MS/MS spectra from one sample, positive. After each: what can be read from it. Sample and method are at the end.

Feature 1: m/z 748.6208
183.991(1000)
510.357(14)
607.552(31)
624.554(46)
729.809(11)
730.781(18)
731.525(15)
Tentative composition C42H87NO7P+. A better scan would help confirm this. RT = 1380 s

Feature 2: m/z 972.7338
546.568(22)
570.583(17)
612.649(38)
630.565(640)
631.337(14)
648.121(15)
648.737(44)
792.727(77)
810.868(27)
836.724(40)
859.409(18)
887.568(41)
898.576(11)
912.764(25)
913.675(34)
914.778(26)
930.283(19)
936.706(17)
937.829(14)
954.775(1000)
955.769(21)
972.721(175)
Tentative composition C54H102NO13+. A better scan would help confirm this. Much of the strong signal is not assigned to this ion. RT = 1382 s

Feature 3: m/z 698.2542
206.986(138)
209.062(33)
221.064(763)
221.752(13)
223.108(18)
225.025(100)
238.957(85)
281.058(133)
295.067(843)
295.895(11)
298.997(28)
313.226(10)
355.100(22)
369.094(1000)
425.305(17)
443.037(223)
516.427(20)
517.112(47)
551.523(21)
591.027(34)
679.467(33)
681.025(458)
Reads as siloxane background ion. A better scan would help confirm this. RT = 1384 s

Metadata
Source: Homo sapiens
MS platform: LTQ Velos ETD
Run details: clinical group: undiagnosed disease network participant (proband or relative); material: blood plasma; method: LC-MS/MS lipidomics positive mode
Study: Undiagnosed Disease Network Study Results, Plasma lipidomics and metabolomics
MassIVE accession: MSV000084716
